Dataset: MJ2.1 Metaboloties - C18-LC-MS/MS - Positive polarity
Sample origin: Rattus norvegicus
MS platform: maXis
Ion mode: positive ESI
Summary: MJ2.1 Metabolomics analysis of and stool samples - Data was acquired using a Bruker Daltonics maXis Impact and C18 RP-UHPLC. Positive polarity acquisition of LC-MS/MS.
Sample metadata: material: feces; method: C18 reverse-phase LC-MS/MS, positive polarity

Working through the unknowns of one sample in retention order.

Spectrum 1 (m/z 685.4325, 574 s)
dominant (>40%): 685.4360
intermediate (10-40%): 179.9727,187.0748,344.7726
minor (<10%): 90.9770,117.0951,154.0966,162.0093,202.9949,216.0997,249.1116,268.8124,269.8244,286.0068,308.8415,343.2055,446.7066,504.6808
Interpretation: Best ion formula, uncertain: C42H63NaO4P+. This ion alone may not settle the call.

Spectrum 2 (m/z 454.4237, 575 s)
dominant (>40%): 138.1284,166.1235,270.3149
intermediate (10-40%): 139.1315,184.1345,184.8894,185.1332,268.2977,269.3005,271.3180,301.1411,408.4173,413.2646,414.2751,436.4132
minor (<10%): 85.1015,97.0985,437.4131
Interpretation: Tentatively 10-(octadecylamino)-10-oxodecanoic acid, CCCCCCCCCCCCCCCCCCNC(=O)CCCCCCCCC(=O)O or a related isomer (C28H55NO3, [M+H]+). This scan alone may not settle the call.
Chance of each structure for C28H55NO3 [M+H]+: 10-(octadecylamino)-10-oxodecanoic acid, CCCCCCCCCCCCCCCCCCNC(=O)CCCCCCCCC(=O)O, p=0.66 | none of these, p=0.34
Peak formulas, by exact mass: 85.1015 = C6H13+ | 138.1284 = C9H16N+ | 166.1235 = C10H16NO+ | 185.1332 = C14H17+ | 270.3149 = C18H40N+ | 436.4132 = C28H54NO2+ (H2O lost)

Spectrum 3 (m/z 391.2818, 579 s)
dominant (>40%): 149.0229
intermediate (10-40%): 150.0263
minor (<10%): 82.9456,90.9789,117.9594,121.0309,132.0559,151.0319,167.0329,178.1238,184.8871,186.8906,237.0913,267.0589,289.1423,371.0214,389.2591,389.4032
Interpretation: Best ion formula, uncertain: C22H40NaO4+.

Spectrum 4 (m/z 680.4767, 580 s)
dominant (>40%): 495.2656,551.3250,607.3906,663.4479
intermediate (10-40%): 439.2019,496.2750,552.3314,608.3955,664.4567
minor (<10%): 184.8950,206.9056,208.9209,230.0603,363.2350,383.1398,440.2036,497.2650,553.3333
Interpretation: Composition C42H67NO4P+; not identified further.

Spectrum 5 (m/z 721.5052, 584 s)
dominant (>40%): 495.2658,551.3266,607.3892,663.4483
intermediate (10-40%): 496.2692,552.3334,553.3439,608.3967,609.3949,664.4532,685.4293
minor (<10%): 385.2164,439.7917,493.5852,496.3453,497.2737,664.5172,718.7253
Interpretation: Best ion formula, uncertain: C44H70N2O4P+. This ion alone may not settle the call.
Peak formulas, by exact mass: 495.2658 = C30H40O4P+ | 551.3266 = C34H48O4P+ | 553.3439 = C34H50O4P+ | 607.3892 = C38H56O4P+ | 608.3967 = C38H57O4P+•

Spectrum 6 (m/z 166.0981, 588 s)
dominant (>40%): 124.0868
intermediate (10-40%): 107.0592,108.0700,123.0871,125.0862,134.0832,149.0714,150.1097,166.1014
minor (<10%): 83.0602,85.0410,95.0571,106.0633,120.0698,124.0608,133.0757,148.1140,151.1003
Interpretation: Ion C8H12N3O+, likely [M+H]+ of C8H11N3O; structure open. This scan alone may not settle the call.
Chance of each structure for C8H11N3O [M+H]+: CC(=O)Nc1ccc(C)c(N)n1 (in silico), p=0.04 | CC(=O)Nc1c(N)cccc1N (in silico), p=0.03 | CC(=O)Nc1cc(C)cc(N)n1 (in silico), p=0.03 | none of these, p=0.90
Peak formulas, by exact mass: 83.0602 = C4H7N2+ (C4H5NO lost) | 124.0868 = C6H10N3+ (C2H2O lost) | 149.0714 = C8H9N2O+ (NH3 lost)

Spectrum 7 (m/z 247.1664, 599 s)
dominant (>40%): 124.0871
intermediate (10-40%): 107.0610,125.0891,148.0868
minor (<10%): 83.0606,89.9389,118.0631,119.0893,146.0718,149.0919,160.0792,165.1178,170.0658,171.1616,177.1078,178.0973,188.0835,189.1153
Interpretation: Best ion formula, uncertain: C12H19N6+.
Peak formulas, by exact mass: 83.0606 = C4H7N2+ | 107.0610 = C6H7N2+ | 124.0871 = C6H10N3+ | 146.0718 = C8H8N3+ | 148.0868 = C8H10N3+ (C4H9N3 lost)

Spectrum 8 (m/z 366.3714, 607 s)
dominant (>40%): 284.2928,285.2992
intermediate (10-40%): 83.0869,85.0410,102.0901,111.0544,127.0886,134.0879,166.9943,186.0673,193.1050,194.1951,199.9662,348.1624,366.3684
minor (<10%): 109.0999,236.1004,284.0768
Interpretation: Composition C24H48NO+; not identified further. This scan alone may not settle the call. Some main peaks are unassigned, so the spectrum may be mixed.

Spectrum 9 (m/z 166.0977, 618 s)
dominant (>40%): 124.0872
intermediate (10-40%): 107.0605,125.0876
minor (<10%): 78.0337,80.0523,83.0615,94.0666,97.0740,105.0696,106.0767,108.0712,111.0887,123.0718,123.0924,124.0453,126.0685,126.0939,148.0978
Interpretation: Ion C8H12N3O+, likely [M+H]+ of C8H11N3O; structure open. This scan alone may not settle the call.
Chance of each structure for C8H11N3O [M+H]+: CC(=O)Nc1nc(N)ccc1C (in silico), p=0.05 | CC(=O)Nc1cc(C)cc(N)n1 (in silico), p=0.04 | CC(=O)Nc1ccc(C)c(N)n1 (in silico), p=0.04 | none of these, p=0.87
Peak formulas, by exact mass: 78.0337 = C5H4N+ (C3H8N2O lost) | 107.0605 = C6H7N2+ (C2H5NO lost) | 123.0924 = C7H11N2+ (HNCO lost) | 124.0872 = C6H10N3+ (C2H2O lost)

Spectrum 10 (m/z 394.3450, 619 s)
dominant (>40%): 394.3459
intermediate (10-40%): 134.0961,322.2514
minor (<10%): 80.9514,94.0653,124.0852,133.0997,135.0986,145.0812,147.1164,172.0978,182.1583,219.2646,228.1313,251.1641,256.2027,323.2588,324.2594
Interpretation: Best ion formula, uncertain: C28H44N+.
Chance of each structure for C28H43N [M+H]+: DODPA, CC(C)(C)CC(C)(C)c1ccc(Nc2ccc(C(C)(C)CC(C)(C)C)cc2)cc1, p=0.30 | none of these, p=0.70
Peak formulas, by exact mass: 94.0653 = C6H8N+ | 134.0961 = C9H12N+ | 147.1164 = C11H15+ | 322.2514 = C23H32N+ (C5H12 lost) | 394.3459 = C28H44N+ precursor

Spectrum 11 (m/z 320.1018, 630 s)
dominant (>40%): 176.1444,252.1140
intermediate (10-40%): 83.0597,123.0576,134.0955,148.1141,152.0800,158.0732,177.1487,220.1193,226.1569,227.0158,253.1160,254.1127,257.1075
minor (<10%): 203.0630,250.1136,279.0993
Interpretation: Low-mass fragments fit 83.0597 C4H7N2+.

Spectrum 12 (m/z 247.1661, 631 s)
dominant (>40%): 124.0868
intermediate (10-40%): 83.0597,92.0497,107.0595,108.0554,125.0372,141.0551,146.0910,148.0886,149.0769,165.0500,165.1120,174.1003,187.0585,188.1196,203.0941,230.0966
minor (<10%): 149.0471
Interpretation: Best ion formula, uncertain: C12H19N6+. This scan alone may not settle the call.

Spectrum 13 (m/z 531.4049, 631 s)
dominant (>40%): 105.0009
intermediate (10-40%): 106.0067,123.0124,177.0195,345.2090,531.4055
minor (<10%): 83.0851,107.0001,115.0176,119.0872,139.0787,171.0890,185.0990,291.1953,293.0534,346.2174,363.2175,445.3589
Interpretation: Best ion formula, uncertain: C30H59O5S+.
Chance of each structure for C30H58O5S [M+H]+: Didodecyl 3,3'-sulphinylbispropionate, CCCCCCCCCCCCOC(=O)CC[S+]([O-])CCC(=O)OCCCCCCCCCCCC, p=0.14 | none of these, p=0.86
Peak formulas, by exact mass: 83.0851 = C6H11+ | 105.0009 = C3H5O2S+ | 185.0990 = C10H17OS+ | 291.1953 = C18H27O3+ | 345.2090 = C18H33O4S+ | 531.4055 = C30H59O5S+ precursor

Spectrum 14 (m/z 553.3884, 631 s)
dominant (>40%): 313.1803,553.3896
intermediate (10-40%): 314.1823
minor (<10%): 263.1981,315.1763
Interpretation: Ion C30H58NaO5S+, likely [M+Na]+ of C30H58O5S; structure open.
Chance of each structure for C30H58O5S [M+Na]+: Didodecyl 3,3'-sulphinylbispropionate, CCCCCCCCCCCCOC(=O)CC[S+]([O-])CCC(=O)OCCCCCCCCCCCC, p=0.37 | none of these, p=0.63
Peak formulas, by exact mass: 263.1981 = C15H28NaO2+ | 313.1803 = C15H30NaO3S+ | 553.3896 = C30H58NaO5S+ precursor

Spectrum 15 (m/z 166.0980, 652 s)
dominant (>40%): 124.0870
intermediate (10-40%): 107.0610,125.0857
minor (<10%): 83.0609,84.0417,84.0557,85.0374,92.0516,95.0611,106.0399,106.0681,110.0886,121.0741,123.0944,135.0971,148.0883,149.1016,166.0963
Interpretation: Ion C8H12N3O+, likely [M+H]+ of C8H11N3O; structure open. This scan alone may not settle the call.
Chance of each structure for C8H11N3O [M+H]+: N-(4,6-dimethylpyrimidin-2-yl)acetamide, CC(=O)Nc1nc(C)cc(C)n1, p=0.13 | none of these, p=0.87
Peak formulas, by exact mass: 83.0609 = C4H7N2+ (C4H5NO lost) | 107.0610 = C6H7N2+ (C2H5NO lost) | 124.0870 = C6H10N3+ (C2H2O lost) | 166.0963 = C8H12N3O+ precursor
